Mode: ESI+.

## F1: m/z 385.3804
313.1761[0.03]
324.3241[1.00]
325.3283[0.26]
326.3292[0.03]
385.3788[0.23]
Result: C23H49N2O2+; most likely C23H48N2O2 as [M+H]+. No structure assigned. Confidence 0.72. It comes off at 1312 s.
Chance of each structure for C23H48N2O2 [M+H]+: N,N-dimethyl-3-(octadecanoylamino)propan-1-amine oxide, CCCCCCCCCCCCCCCCCC(=O)NCCC[N+](C)(C)[O-], p=0.49; other, p=0.51
Fragment ions: 324.3241: C21H42NO+ loss of C2H7NO; 385.3788: precursor

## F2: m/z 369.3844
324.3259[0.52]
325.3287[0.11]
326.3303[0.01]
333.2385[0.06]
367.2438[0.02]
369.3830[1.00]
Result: [M+H]+ of C23H48N2O; probably Stearamidopropyl dimethylamine, CCCCCCCCCCCCCCCCCC(=O)NCCCN(C)C or a near isomer. Confidence 0.80. It comes off at 1315 s.
Chance of each structure for C23H48N2O [M+H]+: Stearamidopropyl dimethylamine, CCCCCCCCCCCCCCCCCC(=O)NCCCN(C)C, p=0.80; other, p=0.20
Fragment ions: 324.3259: C21H42NO+ loss of C2H7N; 369.3830: precursor

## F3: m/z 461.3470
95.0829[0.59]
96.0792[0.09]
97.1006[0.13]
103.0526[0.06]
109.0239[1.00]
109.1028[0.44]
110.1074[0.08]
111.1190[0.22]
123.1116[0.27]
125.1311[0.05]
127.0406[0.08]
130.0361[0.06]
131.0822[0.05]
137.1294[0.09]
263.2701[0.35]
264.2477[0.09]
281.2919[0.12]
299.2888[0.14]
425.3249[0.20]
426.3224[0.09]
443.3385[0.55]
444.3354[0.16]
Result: Tentative composition C25H49O7+. Much of the strong signal is not assigned to this ion. It comes off at 1369 s.

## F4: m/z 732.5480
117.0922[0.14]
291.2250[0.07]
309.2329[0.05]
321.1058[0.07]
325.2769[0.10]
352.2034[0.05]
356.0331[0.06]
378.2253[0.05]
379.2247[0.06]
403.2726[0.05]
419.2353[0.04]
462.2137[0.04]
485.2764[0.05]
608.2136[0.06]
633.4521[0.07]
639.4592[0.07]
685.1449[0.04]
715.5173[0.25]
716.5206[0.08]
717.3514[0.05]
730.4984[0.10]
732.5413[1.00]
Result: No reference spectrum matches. No confident formula. Mass differences fit NH3 to 715.5173. Fragments with one fitting formula: 117.0922 C6H13O2+. It comes off at 1294 s.

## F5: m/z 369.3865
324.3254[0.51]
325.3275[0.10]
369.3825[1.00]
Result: [M+H]+ of C23H48N2O; probably Stearamidopropyl dimethylamine, CCCCCCCCCCCCCCCCCC(=O)NCCCN(C)C or a near isomer. Confidence 0.80. It comes off at 1327 s.
Chance of each structure for C23H48N2O [M+H]+: Stearamidopropyl dimethylamine, CCCCCCCCCCCCCCCCCC(=O)NCCCN(C)C, p=0.80; other, p=0.20
Fragment ions: 324.3254: C21H42NO+ loss of C2H7N; 369.3825: precursor

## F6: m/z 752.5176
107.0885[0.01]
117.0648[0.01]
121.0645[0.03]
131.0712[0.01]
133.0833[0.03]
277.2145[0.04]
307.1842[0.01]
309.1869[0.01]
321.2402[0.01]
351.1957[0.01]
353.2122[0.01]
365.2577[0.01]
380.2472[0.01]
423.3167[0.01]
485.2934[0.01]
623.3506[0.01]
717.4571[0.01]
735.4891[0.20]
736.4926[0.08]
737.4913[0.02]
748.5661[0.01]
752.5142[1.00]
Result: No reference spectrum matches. Candidate ion formulas, none certain: C44H70N3O7+ (score 0.11, explains 90%). Mass differences fit NH3 to 735.4891. It comes off at 1408 s.

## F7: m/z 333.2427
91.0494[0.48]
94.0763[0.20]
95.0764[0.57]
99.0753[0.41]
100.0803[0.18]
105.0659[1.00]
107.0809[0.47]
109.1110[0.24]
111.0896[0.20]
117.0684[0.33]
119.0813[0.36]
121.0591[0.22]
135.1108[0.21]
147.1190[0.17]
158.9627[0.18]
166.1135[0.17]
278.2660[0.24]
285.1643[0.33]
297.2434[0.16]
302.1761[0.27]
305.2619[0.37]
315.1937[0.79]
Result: Tentative composition C21H33O3+. This ion alone may not settle the call. Much of the strong signal is not assigned to this ion. It comes off at 1318 s.

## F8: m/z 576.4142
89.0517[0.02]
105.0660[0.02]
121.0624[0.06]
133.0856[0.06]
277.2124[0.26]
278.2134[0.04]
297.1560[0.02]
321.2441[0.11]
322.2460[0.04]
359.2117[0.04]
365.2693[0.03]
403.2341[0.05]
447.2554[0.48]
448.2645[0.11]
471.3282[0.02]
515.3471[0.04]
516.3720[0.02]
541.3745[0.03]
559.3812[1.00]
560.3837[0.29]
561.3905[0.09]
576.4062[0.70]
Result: Tentatively Anapoe-X-114, CC(C)(C)CC(C)(C)c1ccc(OCCOCCOCCOCCOCCOCCOCCOCCO)cc1 (C30H54O9, [M+NH4]+). Confidence 0.63. It comes off at 1427 s.
Chance of each structure for C30H54O9 [M+NH4]+: Anapoe-X-114, CC(C)(C)CC(C)(C)c1ccc(OCCOCCOCCOCCOCCOCCOCCOCCO)cc1, p=0.63; other, p=0.37
Fragment ions: 121.0624: C8H9O+; 133.0856: C6H13O3+; 277.2124: C18H29O2+; 403.2341: C20H35O8+; 447.2554: C22H39O9+; 559.3812: C30H55O9+ loss of NH3; 576.4062: precursor

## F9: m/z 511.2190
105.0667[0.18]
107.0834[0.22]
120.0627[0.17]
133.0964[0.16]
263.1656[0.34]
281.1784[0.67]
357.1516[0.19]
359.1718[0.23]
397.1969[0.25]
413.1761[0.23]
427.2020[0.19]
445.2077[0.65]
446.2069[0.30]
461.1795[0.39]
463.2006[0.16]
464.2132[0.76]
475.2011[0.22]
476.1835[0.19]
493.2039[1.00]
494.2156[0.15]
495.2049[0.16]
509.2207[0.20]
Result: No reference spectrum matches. No confident formula. Mass differences fit H2O to 493.2039. It comes off at 1378 s.

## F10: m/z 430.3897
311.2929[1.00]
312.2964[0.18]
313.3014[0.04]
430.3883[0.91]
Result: [M]+ of C25H52NO4; a weak lead is bis(2-hydroxyethyl)-methyl-(2-octadecanoyloxyethyl)azanium, CCCCCCCCCCCCCCCCCC(=O)OCC[N+](C)(CCO)CCO or something close to it. Confidence 0.62. It comes off at 1359 s.
Chance of each structure: bis(2-hydroxyethyl)-methyl-(2-octadecanoyloxyethyl)azanium, CCCCCCCCCCCCCCCCCC(=O)OCC[N+](C)(CCO)CCO as [M]+, p=0.62; 2-(2-prop-2-enoxyethoxy)ethyl octadecanoate, C=CCOCCOCCOC(=O)CCCCCCCCCCCCCCCCC as [M+NH4]+, p=0.04; 2-[2-[2-(methylamino)ethoxy]ethoxy]ethyl octadecanoate, CCCCCCCCCCCCCCCCCC(=O)OCCOCCOCCNC as [M+H]+, p=0.03; other, p=0.31
Fragment ions: 311.2929: C20H39O2+; 430.3883: precursor

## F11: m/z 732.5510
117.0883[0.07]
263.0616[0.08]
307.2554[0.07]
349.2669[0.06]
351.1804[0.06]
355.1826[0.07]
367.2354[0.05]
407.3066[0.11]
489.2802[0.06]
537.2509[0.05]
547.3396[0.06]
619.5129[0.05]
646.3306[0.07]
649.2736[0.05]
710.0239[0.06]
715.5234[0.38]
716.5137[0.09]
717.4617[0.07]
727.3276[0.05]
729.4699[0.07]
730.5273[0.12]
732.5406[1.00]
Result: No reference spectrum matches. Candidate ion formulas, none certain: C42H74N3O7+ (score 0.26, explains 73%); C40H75N3NaO7+ (score 0.08, explains 73%). Mass differences fit NH3 to 715.5234. It comes off at 1293 s.

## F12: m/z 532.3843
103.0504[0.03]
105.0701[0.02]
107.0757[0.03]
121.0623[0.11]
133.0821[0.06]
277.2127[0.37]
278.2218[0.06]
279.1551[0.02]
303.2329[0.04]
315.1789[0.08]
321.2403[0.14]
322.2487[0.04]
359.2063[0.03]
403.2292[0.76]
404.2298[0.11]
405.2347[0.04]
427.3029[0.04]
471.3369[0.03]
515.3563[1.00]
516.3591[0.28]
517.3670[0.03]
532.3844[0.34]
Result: Tentatively CC(C)(C)CC(C)(C)c1ccc(OCCOCCOCCOCCOCCOCCOCCO)cc1 (C28H50O8, [M+NH4]+). Confidence 0.63. It comes off at 1435 s.
Chance of each structure for C28H50O8 [M+NH4]+: CC(C)(C)CC(C)(C)c1ccc(OCCOCCOCCOCCOCCOCCOCCO)cc1, p=0.63; CCCCCC(C)(C)c1ccc(OCCOCCOCCOCCOCCOCCOCCO)cc1, p=0.03; other, p=0.34
Fragment ions: 277.2127: C18H29O2+; 315.1789: C16H27O6+; 403.2292: C20H35O8+; 515.3563: C28H51O8+ loss of NH3; 532.3844: precursor

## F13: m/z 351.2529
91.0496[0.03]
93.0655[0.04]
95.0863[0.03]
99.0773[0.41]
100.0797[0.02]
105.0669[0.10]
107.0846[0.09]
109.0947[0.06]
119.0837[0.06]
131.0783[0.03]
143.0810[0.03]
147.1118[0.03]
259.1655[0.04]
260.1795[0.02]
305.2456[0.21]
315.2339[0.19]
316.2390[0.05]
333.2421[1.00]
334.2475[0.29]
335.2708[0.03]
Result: C21H35O4+; most likely C21H34O4 as [M+H]+. No structure assigned. Confidence 0.78. It comes off at 1318 s.
Fragment ions: 107.0846: C8H11+; 119.0837: C9H11+; 305.2456: C20H33O2+ loss of CH2O2; 315.2339: C21H31O2+ loss of 2 H2O; 333.2421: C21H33O3+ loss of H2O

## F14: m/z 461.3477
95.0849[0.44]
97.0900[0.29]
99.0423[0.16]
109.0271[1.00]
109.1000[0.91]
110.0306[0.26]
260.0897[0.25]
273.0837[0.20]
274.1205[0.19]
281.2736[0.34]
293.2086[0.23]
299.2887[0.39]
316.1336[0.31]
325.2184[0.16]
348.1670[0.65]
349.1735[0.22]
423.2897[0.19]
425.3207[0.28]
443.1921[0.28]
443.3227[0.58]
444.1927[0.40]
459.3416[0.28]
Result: Tentative composition C25H49O7+. Much of the strong signal is not assigned to this ion. It comes off at 1302 s.

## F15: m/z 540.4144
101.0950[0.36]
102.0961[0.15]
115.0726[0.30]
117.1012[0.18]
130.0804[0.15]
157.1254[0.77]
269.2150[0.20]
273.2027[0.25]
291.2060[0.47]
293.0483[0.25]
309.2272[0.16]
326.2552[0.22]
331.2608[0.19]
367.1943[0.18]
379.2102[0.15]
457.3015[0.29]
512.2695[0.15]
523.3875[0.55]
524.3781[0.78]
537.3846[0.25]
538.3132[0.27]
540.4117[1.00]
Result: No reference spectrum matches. No confident formula. Mass differences fit NH3 to 523.3875. Fragments with one fitting formula: 117.1012 C5H13N2O+. It comes off at 1360 s.

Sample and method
Organism: Bacteria (unidentified marine isolate)
MS platform: micrOTOF-Q II
Study design: Marine bacteria isolates were grown in A1 liquid medium and extracted with ethyl acetate for molecular networking. Isolates are annotated with insecticidal and cytotoxic activity and origin.
Insecticidal activity class: C
Method: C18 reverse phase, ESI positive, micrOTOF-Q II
Medium: A1 liquid medium
Material: bacterial culture extract
Extract: ethyl acetate
Study: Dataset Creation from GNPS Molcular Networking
Tags: Marine, Bacteria
